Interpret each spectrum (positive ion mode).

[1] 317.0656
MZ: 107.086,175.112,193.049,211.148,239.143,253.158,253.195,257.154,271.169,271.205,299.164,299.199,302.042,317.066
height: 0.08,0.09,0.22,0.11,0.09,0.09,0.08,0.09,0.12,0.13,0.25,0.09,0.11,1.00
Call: Tentative composition C16H13O7+. tR 3.3 min.

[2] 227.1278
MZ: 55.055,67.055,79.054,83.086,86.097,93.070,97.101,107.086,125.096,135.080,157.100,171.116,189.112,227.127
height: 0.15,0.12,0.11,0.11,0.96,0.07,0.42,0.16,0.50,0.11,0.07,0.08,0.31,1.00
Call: Small ions: 135.080 C9H11O+, 125.096 C8H13O+, 107.086 C8H11+, 97.101 C7H13+, 93.070 C7H9+, 86.097 C5H12N+, 83.086 C6H11+, 79.054 C6H7+, 67.055 C5H7+. No formula scored well. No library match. tR 3.2 min.

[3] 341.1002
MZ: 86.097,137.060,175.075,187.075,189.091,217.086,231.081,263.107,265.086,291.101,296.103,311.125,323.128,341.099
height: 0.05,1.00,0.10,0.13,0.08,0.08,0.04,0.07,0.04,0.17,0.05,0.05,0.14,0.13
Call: C17H18NaO6+; most likely C17H18O6 as [M+Na]+. No structure assigned. This ion alone may not settle the call. Estimated probability 0.84. tR 3.0 min.
Peaks: 137.060: C8H9O2+ | 175.075: C11H11O2+ | 187.075: C12H11O2+ | 189.091: C12H13O2+ | 217.086: C13H13O3+ | 341.099: C17H18NaO6+ precursor

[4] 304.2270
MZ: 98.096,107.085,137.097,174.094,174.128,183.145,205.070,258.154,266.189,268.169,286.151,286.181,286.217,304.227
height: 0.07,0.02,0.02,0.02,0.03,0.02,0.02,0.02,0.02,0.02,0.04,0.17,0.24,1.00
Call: Tentative composition C19H30NO2+. Estimated probability 0.83. tR 3.3 min.
Peaks: 98.096: C6H12N+ | 107.085: C8H11+ | 174.128: C12H16N+ | 286.217: C19H28NO+ | 304.227: C19H30NO2+ precursor

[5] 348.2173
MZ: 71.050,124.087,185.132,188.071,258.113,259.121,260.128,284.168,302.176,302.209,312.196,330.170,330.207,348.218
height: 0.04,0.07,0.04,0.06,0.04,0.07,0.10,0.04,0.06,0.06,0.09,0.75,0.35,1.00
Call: Tentative composition C20H30NO4+. tR 3.1 min.

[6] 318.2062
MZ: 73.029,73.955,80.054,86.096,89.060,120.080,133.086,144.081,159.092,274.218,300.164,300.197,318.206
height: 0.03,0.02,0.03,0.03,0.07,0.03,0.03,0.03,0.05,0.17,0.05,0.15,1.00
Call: The ion is C19H28NO3+. tR 3.1 min.

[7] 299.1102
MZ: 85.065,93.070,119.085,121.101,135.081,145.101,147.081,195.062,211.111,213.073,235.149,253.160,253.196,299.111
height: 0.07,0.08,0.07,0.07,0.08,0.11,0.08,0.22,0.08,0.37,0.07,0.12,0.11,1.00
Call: Small ions: 135.081 C9H11O+, 119.085 C9H11+, 93.070 C7H9+, 85.065 C5H9O+. No formula scored well. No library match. tR 3.1 min.

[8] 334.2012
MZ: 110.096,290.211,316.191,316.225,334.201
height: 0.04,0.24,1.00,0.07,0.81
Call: C19H28NO4+; most likely C19H27NO4 as [M+H]+. No structure assigned. Estimated probability 0.88. tR 3.3 min.
Peaks: 290.211: C18H28NO2+ | 316.191: C19H26NO3+ | 334.201: C19H28NO4+ precursor
Ranked candidates for C19H27NO4 [M+H]+: Drotebanol, COc1ccc2c(c1OC)C13CCN(C)C(C2)C1(O)CCC(O)C3: 0.38 | none of these: 0.62

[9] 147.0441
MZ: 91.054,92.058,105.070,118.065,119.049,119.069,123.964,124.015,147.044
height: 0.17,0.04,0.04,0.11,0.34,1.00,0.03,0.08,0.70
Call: The ion is C9H7O2+. tR 3.0 min.

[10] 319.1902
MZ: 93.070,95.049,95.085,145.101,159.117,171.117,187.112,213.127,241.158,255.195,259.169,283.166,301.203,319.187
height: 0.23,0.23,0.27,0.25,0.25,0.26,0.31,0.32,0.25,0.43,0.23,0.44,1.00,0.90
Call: Tentative composition C19H27O4+. Estimated probability 0.79. tR 3.4 min.
Peaks: 93.070: C7H9+ | 95.049: C6H7O+ | 95.085: C7H11+ | 187.112: C13H15O+ | 213.127: C15H17O+ | 241.158: C17H21O+ | 259.169: C17H23O2+ | 319.187: C19H27O4+ precursor

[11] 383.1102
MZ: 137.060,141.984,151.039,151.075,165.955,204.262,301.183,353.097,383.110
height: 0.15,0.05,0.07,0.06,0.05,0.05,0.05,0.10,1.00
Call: Tentative composition C19H20NaO7+. tR 3.4 min.

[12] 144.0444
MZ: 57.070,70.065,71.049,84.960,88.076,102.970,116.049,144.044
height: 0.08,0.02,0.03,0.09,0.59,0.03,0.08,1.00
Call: The ion is C9H6NO+. tR 3.0 min.

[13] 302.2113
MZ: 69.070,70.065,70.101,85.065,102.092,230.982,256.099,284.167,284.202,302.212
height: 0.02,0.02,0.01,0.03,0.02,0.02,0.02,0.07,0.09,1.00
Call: Tentative composition C19H28NO2+. tR 3.4 min.

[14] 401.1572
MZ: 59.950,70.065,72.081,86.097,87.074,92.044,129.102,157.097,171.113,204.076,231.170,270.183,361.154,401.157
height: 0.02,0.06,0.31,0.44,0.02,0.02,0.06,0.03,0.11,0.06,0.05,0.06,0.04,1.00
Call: Small ions: 129.102 C6H13N2O+, 86.097 C5H12N+, 72.081 C4H10N+, 70.065 C4H8N+. Tentative formulas, best first: C18H21N6O5+ (69% of fragment height). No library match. tR 3.1 min.

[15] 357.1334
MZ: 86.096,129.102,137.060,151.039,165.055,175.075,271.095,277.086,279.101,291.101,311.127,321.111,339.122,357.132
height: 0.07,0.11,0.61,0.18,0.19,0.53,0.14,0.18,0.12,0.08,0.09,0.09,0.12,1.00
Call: Neutral losses: CH2O2 to 311.127. Small ions: 137.060 C8H9O2+, 129.102 C6H13N2O+, 86.096 C5H12N+. No formula scored well. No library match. tR 2.9 min.

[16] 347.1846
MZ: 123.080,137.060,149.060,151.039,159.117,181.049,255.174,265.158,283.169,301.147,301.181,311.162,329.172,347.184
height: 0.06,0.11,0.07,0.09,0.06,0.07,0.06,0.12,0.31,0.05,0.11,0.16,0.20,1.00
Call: Neutral losses: 2 H2O to 311.162, CH2O2 + H2O to 283.169. Small ions: 137.060 C8H9O2+, 123.080 C8H11O+. No formula scored well. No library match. tR 3.4 min.

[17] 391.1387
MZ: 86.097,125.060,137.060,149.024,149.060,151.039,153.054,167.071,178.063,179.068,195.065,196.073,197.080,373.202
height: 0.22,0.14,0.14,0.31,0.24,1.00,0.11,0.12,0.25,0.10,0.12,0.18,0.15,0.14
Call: Small ions: 167.071 C9H11O3+, 153.054 C8H9O3+, 137.060 C8H9O2+, 125.060 C7H9O2+, 86.097 C5H12N+. No formula scored well. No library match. tR 3.2 min.

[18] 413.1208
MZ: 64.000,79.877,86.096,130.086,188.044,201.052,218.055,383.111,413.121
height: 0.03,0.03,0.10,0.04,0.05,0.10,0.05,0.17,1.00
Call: Neutral losses: CH2O to 383.111. Small ions: 130.086 C6H12NO2+, 86.096 C5H12N+. No formula scored well. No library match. tR 3.1 min.

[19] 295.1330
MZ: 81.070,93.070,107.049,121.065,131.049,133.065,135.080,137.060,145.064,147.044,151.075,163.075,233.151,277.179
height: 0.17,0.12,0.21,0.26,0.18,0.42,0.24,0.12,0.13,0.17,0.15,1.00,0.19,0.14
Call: Tentative composition C19H19O3+. Estimated probability 0.86. tR 3.5 min.
Peaks: 81.070: C6H9+ | 93.070: C7H9+ | 107.049: C7H7O+ | 121.065: C8H9O+ | 131.049: C9H7O+ | 133.065: C9H9O+ | 135.080: C9H11O+ | 137.060: C8H9O2+ | 145.064: C10H9O+ | 147.044: C9H7O2+ | 151.075: C9H11O2+ | 163.075: C10H11O2+

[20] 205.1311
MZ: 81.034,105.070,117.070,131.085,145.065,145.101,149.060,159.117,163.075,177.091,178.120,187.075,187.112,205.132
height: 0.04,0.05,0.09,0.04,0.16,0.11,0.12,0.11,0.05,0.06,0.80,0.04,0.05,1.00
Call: Tentative composition C10H18N2NaO+. Estimated probability 0.83. tR 3.4 min.
Peaks: 81.034: C5H5O+ | 105.070: C8H9+ | 117.070: C9H9+ | 178.120: C9H17NNaO+ | 205.132: C10H18N2NaO+ precursor

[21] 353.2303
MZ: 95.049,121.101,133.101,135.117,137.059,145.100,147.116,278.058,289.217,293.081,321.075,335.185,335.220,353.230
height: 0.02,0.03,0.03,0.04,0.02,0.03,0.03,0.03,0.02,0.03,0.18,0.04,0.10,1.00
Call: Tentative composition C18H34NaO5+. A better scan would help confirm this. Estimated probability 0.88. tR 3.4 min.
Peaks: 95.049: C6H7O+ | 137.059: C8H9O2+ | 335.220: C18H32NaO4+ | 353.230: C18H34NaO5+ precursor

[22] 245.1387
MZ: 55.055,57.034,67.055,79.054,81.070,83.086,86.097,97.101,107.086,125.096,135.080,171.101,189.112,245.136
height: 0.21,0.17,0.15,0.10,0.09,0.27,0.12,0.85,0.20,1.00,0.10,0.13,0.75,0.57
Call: Neutral losses: C6H10O5 to 83.086. Small ions: 125.096 C8H13O+, 107.086 C8H11+, 97.101 C7H13+, 86.097 C5H12N+, 83.086 C6H11+, 81.070 C6H9+, 79.054 C6H7+, 67.055 C5H7+, 57.034 C3H5O+, 55.055 C4H7+. No formula scored well. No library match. tR 3.2 min.

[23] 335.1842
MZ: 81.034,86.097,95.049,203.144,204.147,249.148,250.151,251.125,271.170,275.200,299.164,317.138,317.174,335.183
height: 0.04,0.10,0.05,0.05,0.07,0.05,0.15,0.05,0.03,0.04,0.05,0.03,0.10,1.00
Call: Neutral losses: H2O to 317.174, 2 H2O to 299.164. Small ions: 95.049 C6H7O+, 86.097 C5H12N+, 81.034 C5H5O+. No formula scored well. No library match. tR 3.4 min.

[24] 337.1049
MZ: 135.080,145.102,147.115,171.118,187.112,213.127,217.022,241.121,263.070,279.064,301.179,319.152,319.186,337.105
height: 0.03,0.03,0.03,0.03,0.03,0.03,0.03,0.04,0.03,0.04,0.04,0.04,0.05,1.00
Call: Tentative composition C15H22KO6+. This ion alone may not settle the call. tR 3.2 min.

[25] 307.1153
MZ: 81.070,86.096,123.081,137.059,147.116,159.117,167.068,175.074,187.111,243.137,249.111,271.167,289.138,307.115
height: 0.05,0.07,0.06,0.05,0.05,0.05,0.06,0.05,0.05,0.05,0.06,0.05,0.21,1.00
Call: Neutral losses: C5H8O4 to 175.074. Small ions: 123.081 C8H11O+, 86.096 C5H12N+, 81.070 C6H9+. No formula scored well. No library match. tR 3.0 min.

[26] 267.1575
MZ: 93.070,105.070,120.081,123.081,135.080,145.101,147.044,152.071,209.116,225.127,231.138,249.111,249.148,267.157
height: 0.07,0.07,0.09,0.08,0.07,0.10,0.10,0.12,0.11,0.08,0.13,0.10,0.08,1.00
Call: Neutral losses: H2O to 249.148. Small ions: 135.080 C9H11O+, 123.081 C8H11O+, 120.081 C8H10N+, 105.070 C8H9+, 93.070 C7H9+. No formula scored well. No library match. tR 3.1 min.

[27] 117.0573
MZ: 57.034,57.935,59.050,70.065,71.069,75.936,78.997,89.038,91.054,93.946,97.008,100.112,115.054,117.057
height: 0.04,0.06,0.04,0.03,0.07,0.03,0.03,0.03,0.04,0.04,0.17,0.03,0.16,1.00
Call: Small ions: 89.038 C7H5+. No formula scored well. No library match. tR 3.0 min.

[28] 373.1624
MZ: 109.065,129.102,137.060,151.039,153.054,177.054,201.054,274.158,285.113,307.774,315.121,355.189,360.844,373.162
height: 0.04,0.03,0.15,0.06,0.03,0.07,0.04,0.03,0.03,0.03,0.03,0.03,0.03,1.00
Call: Small ions: 151.039 C8H7O3+, 137.060 C8H9O2+, 129.102 C6H13N2O+, 109.065 C7H9O+. No formula scored well. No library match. tR 3.4 min.

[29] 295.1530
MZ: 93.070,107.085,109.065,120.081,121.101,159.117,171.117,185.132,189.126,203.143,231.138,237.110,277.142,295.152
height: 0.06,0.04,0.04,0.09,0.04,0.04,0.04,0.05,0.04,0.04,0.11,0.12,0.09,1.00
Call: Neutral losses: H2O to 277.142, CH2O2 + H2O to 231.138. Small ions: 120.081 C8H10N+, 109.065 C7H9O+, 107.085 C8H11+, 93.070 C7H9+. No formula scored well. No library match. tR 3.1 min.

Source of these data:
Source given for the study: environmental samples
MS platform: Q Exactive
Run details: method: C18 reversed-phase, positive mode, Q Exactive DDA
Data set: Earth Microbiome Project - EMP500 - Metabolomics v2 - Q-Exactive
